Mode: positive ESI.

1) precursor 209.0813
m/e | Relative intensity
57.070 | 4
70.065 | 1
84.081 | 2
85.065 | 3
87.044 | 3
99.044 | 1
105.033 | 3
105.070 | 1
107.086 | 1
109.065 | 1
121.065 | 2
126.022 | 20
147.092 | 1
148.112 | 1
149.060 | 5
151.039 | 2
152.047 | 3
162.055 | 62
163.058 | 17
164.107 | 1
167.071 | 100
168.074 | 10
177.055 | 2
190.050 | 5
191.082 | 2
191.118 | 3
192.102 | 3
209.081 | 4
Ion formula C11H13O4+; adduct and structure open. Elutes at 49 s.

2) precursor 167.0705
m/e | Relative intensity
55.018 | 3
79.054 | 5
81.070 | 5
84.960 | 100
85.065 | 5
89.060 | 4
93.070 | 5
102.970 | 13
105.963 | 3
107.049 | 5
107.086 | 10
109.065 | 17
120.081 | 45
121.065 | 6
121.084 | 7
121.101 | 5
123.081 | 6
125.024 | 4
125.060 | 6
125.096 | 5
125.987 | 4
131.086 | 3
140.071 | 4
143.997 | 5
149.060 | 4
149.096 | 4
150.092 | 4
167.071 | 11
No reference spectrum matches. No formula scored well. Small ions: 125.060 C7H9O2+, 123.081 C8H11O+, 121.065 C8H9O+, 109.065 C7H9O+, 107.086 C8H11+. Elutes at 49 s.

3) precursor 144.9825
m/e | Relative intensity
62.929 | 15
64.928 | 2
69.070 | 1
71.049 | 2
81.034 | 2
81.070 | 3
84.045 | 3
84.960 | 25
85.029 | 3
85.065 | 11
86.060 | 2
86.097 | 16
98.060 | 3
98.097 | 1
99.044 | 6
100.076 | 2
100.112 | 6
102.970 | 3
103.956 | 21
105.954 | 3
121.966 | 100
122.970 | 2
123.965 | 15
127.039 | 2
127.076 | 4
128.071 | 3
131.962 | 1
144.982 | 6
Reads as inorganic or metal-containing ion. Elutes at 50 s.

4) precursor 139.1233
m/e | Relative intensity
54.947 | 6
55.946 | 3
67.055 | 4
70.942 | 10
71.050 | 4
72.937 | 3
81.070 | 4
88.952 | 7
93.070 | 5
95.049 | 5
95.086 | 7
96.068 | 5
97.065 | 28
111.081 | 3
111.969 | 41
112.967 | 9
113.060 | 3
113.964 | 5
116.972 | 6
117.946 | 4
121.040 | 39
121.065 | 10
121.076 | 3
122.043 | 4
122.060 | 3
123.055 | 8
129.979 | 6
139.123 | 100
Ion formula probably C8H15N2+. The call may need more than this one scan. Some main peaks are unassigned, so the spectrum may be mixed. Elutes at 51 s.

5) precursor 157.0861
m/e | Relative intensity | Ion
55.018 | 5 | C3H3O+ (loss of C5H10O2)
55.935 | 2 | 
69.034 | 1 | 
72.081 | 3 | 
83.013 | 2 | 
87.044 | 4 | 
93.070 | 2 | 
97.008 | 2 | 
97.065 | 100 | C6H9O+ (loss of C2H4O2)
98.068 | 7 | 
106.992 | 3 | 
111.081 | 14 | C7H11O+ (loss of CH2O2)
111.969 | 3 | 
112.076 | 7 | 
112.084 | 1 | 
125.003 | 5 | 
128.951 | 3 | 
129.103 | 1 | 
135.946 | 2 | 
139.076 | 16 | C8H11O2+ (loss of H2O)
140.079 | 1 | 
157.086 | 11 | C8H13O3+ precursor
Likely formula C8H12O3 ([M+H]+, ion C8H13O3+). Elutes at 52 s.
Chance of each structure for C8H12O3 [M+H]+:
6-(2-oxopropyl)oxan-2-one, CC(=O)CC1CCCC(=O)O1, p=0.14
5-butanoyloxolan-2-one, CCCC(=O)C1CCC(=O)O1, p=0.08
3-(3-oxobutyl)oxolan-2-one, CC(=O)CCC1CCOC1=O, p=0.04
none of these, p=0.74

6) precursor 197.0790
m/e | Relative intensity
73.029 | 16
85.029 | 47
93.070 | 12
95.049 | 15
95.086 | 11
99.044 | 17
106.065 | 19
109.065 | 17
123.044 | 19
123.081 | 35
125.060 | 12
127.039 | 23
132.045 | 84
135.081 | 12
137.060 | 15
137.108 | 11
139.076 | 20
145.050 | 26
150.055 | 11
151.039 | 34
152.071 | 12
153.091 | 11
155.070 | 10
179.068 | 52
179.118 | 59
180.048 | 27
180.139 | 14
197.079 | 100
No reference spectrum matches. No formula scored well. Precursor loses H2O to 179.068. Small ions: 155.070 C8H11O3+, 152.071 C8H10NO2+, 145.050 C6H9O4+, 127.039 C6H7O3+, 125.060 C7H9O2+, 123.044 C7H7O2+, 106.065 C7H8N+, 99.044 C5H7O2+, 95.086 C7H11+, 93.070 C7H9+, 85.029 C4H5O2+, 73.029 C3H5O2+. Elutes at 53 s.

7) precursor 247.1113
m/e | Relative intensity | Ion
56.050 | 26 | C3H6N+ (loss of C7H13NO3S)
60.045 | 40 | C2H6NO+ (loss of C8H13NO2S)
61.011 | 5 | C2H5S+ (loss of C8H14N2O3)
70.065 | 14 | C4H8N+ (loss of C6H11NO3S)
72.081 | 94 | C4H10N+ (loss of C6H9NO3S)
73.084 | 4 | 
86.097 | 8 | C5H12N+ (loss of C5H7NO3S)
102.055 | 21 | C4H8NO2+ (loss of C6H11NOS)
104.053 | 61 | C4H10NS+ (loss of C6H9NO3)
107.049 | 4 | C7H7O+ (loss of C3H12N2O2S)
116.071 | 90 | C5H10NO2+ (loss of C5H9NOS)
118.086 | 100 | C5H12NO2+ (loss of C5H7NOS)
119.090 | 4 | 
130.050 | 16 | C5H8NO3+ (loss of C5H11NS)
132.102 | 6 | C6H14NO2+ (loss of C4H5NOS)
141.103 | 5 | C7H13N2O+ (loss of C3H6O2S)
153.055 | 4 | C8H9O3+ (loss of C2H10N2S)
167.107 | 7 | C10H15O2+ (loss of H4N2OS)
171.066 | 4 | 
177.092 | 5 | 
182.082 | 5 | C9H12NO3+ (loss of CH7NS)
195.102 | 7 | 
199.108 | 8 | C9H15N2O3+ (loss of CH4S)
213.113 | 6 | 
224.928 | 12 | 
229.119 | 5 | 
231.068 | 7 | 
247.112 | 14 | C10H19N2O3S+ precursor
Likely Methionylproline, CSCCC(N)C(=O)N1CCCC1C(=O)O or a close isomer (C10H18N2O3S, [M+H]+). Class: Carboxylic acids and derivatives. Elutes at 53 s.
Chance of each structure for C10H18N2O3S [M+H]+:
Methionylproline, CSCCC(N)C(=O)N1CCCC1C(=O)O, p=0.72
none of these, p=0.28

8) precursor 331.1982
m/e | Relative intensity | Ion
72.081 | 100 | C4H10N+
84.081 | 8 | C5H10N+
86.097 | 70 | C5H12N+
89.071 | 4 | C3H9N2O+
102.055 | 4 | C4H8NO2+
105.070 | 5 | C8H9+
116.071 | 7 | C5H10NO2+
120.066 | 5 | C4H10NO3+
127.087 | 6 | C6H11N2O+
129.102 | 7 | C6H13N2O+
130.087 | 5 | C6H12NO2+
140.107 | 4 | 
141.103 | 6 | C7H13N2O+ (loss of C7H14N2O4)
147.077 | 7 | C5H11N2O3+ (loss of C9H16N2O2)
149.060 | 53 | C9H9O2+ (loss of C5H18N4O3)
150.063 | 5 | 
157.134 | 4 | 
169.097 | 7 | C8H13N2O2+ (loss of C6H14N2O3)
183.077 | 6 | C8H11N2O3+ (loss of C6H16N2O2)
185.165 | 37 | C10H21N2O+ (loss of C4H6N2O4)
186.124 | 42 | C8H16N3O2+ (loss of C6H11NO3)
187.127 | 4 | 
201.124 | 5 | C9H17N2O3+ (loss of C5H10N2O2)
213.160 | 17 | C11H21N2O2+ (loss of C3H6N2O3)
214.119 | 10 | C9H16N3O3+ (loss of C5H11NO2)
215.140 | 6 | C10H19N2O3+ (loss of C4H8N2O2)
257.095 | 13 | 
285.090 | 4 | 
[M+H]+ of C14H26N4O5; a weak lead is Asn-Val-Val, CC(C)C(NC(=O)C(NC(=O)C(N)CC(N)=O)C(C)C)C(=O)O or something close to it. Class: Polypeptides. Elutes at 53 s.
Chance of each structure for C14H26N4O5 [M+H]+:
Asn-Val-Val, CC(C)C(NC(=O)C(NC(=O)C(N)CC(N)=O)C(C)C)C(=O)O, p=0.37
none of these, p=0.63

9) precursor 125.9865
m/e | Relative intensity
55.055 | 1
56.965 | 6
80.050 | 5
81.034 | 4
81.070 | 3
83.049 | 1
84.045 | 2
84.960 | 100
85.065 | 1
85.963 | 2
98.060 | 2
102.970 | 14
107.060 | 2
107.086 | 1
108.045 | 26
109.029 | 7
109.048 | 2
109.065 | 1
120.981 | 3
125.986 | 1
Likely calcium adduct ion: CaC3H4NO2+. Elutes at 54 s.

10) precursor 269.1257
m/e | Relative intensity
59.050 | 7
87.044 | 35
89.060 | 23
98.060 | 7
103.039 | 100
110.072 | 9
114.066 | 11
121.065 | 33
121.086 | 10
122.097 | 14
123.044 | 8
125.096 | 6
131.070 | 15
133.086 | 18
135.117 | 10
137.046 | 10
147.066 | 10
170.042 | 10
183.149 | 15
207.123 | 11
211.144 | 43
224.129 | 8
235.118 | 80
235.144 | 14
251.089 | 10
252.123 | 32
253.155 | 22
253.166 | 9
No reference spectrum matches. No formula scored well. Small ions: 147.066 C6H11O4+, 137.046 C5H5N4O+, 135.117 C10H15+, 133.086 C6H13O3+, 131.070 C6H11O3+, 125.096 C8H13O+, 123.044 C7H7O2+, 122.097 C8H12N+, 121.086 C5H13O3+, 121.065 C8H9O+, 114.066 C4H8N3O+, 110.072 C5H8N3+, 103.039 C4H7O3+, 98.060 C5H8NO+, 89.060 C4H9O2+, 87.044 C4H7O2+, 59.050 C3H7O+. Elutes at 56 s.

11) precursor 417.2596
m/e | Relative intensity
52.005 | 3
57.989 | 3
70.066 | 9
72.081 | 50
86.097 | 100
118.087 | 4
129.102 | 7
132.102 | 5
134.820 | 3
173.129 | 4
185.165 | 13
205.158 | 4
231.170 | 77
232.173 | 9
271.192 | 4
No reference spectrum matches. Ranked ion formulas (unconfirmed): C20H37N2O7+ 0.77. Assuming C20H37N2O7+: fragment formulas: 231.170 C11H23N2O3+, 185.165 C10H21N2O+, 173.129 C8H17N2O2+, 132.102 C6H14NO2+, 129.102 C6H13N2O+, 86.097 C5H12N+, 72.081 C4H10N+, 70.066 C4H8N+. Elutes at 56 s.

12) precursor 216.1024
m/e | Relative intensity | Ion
70.065 | 5 | C4H8N+ (loss of C9H6O2)
72.081 | 37 | 
81.070 | 5 | C6H9+ (loss of C7H5NO2)
84.045 | 4 | C4H6NO+ (loss of C9H8O)
93.070 | 11 | C7H9+ (loss of C6H5NO2)
95.049 | 5 | C6H7O+ (loss of C7H7NO)
95.060 | 16 | 
95.086 | 4 | 
96.044 | 21 | C5H6NO+ (loss of C8H8O)
97.065 | 7 | C6H9O+ (loss of C7H5NO)
107.049 | 4 | 
111.081 | 9 | C7H11O+ (loss of C6H3NO)
114.055 | 4 | C5H8NO2+ (loss of C8H6)
121.065 | 100 | C8H9O+ (loss of C5H5NO)
122.068 | 11 | 
125.096 | 5 | 
135.081 | 4 | C9H11O+ (loss of C4H3NO)
139.076 | 4 | C8H11O2+ (loss of C5H3N)
141.055 | 4 | 
155.071 | 4 | 
156.066 | 4 | 
158.118 | 6 | 
163.076 | 4 | C10H11O2+ (loss of C3H3N)
181.086 | 10 | 
198.076 | 7 | 
198.113 | 5 | 
199.097 | 7 | 
216.102 | 15 | C13H14NO2+ precursor
Ion formula probably C13H14NO2+. Elutes at 56 s.

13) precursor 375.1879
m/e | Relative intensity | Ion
69.070 | 12 | C5H9+
70.029 | 15 | C3H4NO+
72.081 | 13 | C4H10N+
84.045 | 49 | C4H6NO+
86.097 | 97 | C5H12N+
87.055 | 58 | C3H7N2O+
88.039 | 12 | C3H6NO2+
102.055 | 87 | C4H8NO2+
132.102 | 56 | C6H14NO2+
136.040 | 11 | C7H6NO2+
157.061 | 27 | C6H9N2O3+
169.061 | 12 | C7H9N2O3+
171.077 | 21 | C7H11N2O3+
181.061 | 48 | C8H9N2O3+ (loss of C7H18N2O4)
185.056 | 29 | C7H9N2O4+ (loss of C8H18N2O3)
197.129 | 13 | C10H17N2O2+ (loss of C5H10N2O5)
198.088 | 18 | C8H12N3O3+ (loss of C7H15NO4)
199.072 | 39 | C8H11N2O4+ (loss of C7H16N2O3)
209.056 | 20 | 
216.098 | 100 | C8H14N3O4+ (loss of C7H13NO3)
226.082 | 81 | C9H12N3O4+ (loss of C6H15NO3)
227.086 | 11 | 
243.134 | 30 | C11H19N2O4+ (loss of C4H8N2O3)
244.093 | 74 | C9H14N3O5+ (loss of C6H13NO2)
277.119 | 21 | C14H17N2O4+ (loss of CH10N2O3)
281.113 | 22 | C13H17N2O5+ (loss of C2H10N2O2)
294.145 | 25 | C14H20N3O4+ (loss of CH7NO3)
357.177 | 12 | C15H25N4O6+ (loss of H2O)
[M+H]+ of C15H26N4O7; a weak lead is Asn-Glu-Ile, CCC(C)C(NC(=O)C(CCC(=O)O)NC(=O)C(N)CC(N)=O)C(=O)O or something close to it. Elutes at 57 s.
Chance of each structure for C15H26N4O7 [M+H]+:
Asn-Glu-Ile, CCC(C)C(NC(=O)C(CCC(=O)O)NC(=O)C(N)CC(N)=O)C(=O)O, p=0.34
Asn-Glu-Leu, CC(C)CC(NC(=O)C(CCC(=O)O)NC(=O)C(N)CC(N)=O)C(=O)O, p=0.03
none of these, p=0.63

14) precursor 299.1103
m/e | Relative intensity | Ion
70.066 | 10 | C4H8N+
72.081 | 4 | C4H10N+
84.081 | 6 | C5H10N+
86.097 | 33 | C5H12N+
87.044 | 10 | C4H7O2+
89.060 | 6 | C4H9O2+
108.044 | 2 | 
116.071 | 66 | C5H10NO2+ (loss of C5H5N5O3)
121.065 | 11 | 
123.988 | 2 | 
133.086 | 3 | C6H13O3+ (loss of C4H2N6O2)
157.134 | 12 | 
178.087 | 5 | 
185.129 | 10 | 
187.108 | 9 | C8H15N2O3+ (loss of C2N4O2)
194.081 | 5 | 
203.083 | 3 | 
221.092 | 9 | C9H11N5O2+•
222.077 | 14 | 
223.079 | 2 | 
236.092 | 4 | 
239.103 | 6 | 
246.077 | 6 | 
251.071 | 3 | 
264.087 | 12 | 
265.143 | 2 | 
282.134 | 8 | 
299.110 | 100 | C10H15N6O5+ precursor
Ion formula probably C10H15N6O5+. This ion alone may not settle the call. Elutes at 58 s.

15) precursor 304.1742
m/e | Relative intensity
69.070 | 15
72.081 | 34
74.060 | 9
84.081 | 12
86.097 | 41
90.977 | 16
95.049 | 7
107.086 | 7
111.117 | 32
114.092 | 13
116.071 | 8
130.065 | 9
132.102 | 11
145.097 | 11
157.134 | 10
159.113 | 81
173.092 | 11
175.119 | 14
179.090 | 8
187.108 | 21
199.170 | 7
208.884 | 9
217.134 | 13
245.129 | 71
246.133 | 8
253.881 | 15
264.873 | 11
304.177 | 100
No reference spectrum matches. No formula scored well. Small ions: 159.113 C7H15N2O2+, 157.134 C8H17N2O+, 145.097 C6H13N2O2+, 132.102 C6H14NO2+, 130.065 C9H8N+, 116.071 C5H10NO2+, 114.092 C6H12NO+, 111.117 C8H15+, 107.086 C8H11+, 95.049 C6H7O+, 86.097 C5H12N+, 84.081 C5H10N+, 74.060 C3H8NO+, 72.081 C4H10N+, 69.070 C5H9+. Elutes at 59 s.

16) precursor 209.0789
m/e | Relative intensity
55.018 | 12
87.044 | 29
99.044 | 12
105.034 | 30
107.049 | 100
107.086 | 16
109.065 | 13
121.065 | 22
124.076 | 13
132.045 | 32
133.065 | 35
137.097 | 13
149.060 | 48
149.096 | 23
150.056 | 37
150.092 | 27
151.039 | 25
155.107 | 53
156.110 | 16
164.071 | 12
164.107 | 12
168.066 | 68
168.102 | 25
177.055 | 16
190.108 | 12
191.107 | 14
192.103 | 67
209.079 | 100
Ion formula C9H14NaO4+; adduct and structure open. This ion alone may not settle the call. Elutes at 60 s.

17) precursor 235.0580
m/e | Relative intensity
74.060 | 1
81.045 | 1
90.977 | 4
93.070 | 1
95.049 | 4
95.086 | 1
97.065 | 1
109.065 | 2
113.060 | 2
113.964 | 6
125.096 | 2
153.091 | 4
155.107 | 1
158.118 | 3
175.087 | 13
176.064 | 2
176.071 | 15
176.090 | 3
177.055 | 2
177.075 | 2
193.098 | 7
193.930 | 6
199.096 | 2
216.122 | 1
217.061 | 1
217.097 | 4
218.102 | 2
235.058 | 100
Ion formula probably C10H12NaO5+. This scan alone may not settle the call. Elutes at 60 s.

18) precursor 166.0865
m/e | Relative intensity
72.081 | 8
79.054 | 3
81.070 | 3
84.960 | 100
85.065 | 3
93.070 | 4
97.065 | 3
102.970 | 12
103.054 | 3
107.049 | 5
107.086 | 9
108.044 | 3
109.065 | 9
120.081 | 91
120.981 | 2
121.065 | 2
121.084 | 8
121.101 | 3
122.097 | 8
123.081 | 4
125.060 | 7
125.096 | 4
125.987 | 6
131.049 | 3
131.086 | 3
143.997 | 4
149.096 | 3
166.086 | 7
Ion formula C9H12NO2+; adduct and structure open. Possibly formed in the source. Some main peaks are unassigned, so the spectrum may be mixed. Elutes at 62 s.

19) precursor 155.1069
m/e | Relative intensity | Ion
67.055 | 30 | C5H7+ (loss of C4H8O2)
69.070 | 14 | C5H9+ (loss of C4H6O2)
71.049 | 25 | C4H7O+ (loss of C5H8O)
72.937 | 52 | 
81.070 | 25 | C6H9+ (loss of C3H6O2)
85.065 | 13 | C5H9O+ (loss of C4H6O)
85.946 | 13 | 
90.948 | 14 | 
93.070 | 41 | C7H9+ (loss of C2H6O2)
95.049 | 42 | C6H7O+ (loss of C3H8O)
95.086 | 42 | C7H11+ (loss of C2H4O2)
97.065 | 70 | C6H9O+ (loss of C3H6O)
98.060 | 44 | 
99.044 | 22 | C5H7O2+ (loss of C4H8)
100.076 | 17 | 
109.065 | 20 | C7H9O+ (loss of C2H6O)
109.101 | 52 | C8H13+ (loss of CH2O2)
110.060 | 19 | 
111.044 | 21 | C6H7O2+ (loss of C3H8)
111.081 | 64 | C7H11O+ (loss of C2H4O)
113.964 | 100 | 
131.975 | 21 | 
137.060 | 17 | 
137.072 | 15 | 
137.097 | 19 | C9H13O+ (loss of H2O)
138.092 | 17 | 
139.076 | 32 | C8H11O2+ (loss of CH4)
155.107 | 46 | C9H15O2+ precursor
Ion formula C9H15O2+; adduct and structure open. Elutes at 62 s.
Chance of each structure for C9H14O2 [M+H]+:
5-pentyl-3H-furan-2-one, CCCCCC1=CCC(=O)O1, p=0.25
2-nonen-4-olide, CCCCCC1C=CC(=O)O1, p=0.04
4-(2-methylpropyl)cyclopentane-1,3-dione, CC(C)CC1CC(=O)CC1=O, p=0.04
none of these, p=0.67

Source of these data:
Sample origin: Homo sapiens
Instrument: Q Exactive
Study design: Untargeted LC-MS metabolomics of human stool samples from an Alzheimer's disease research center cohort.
Material: stool
Dataset: U19 Stanford ADRC Samples
Accession: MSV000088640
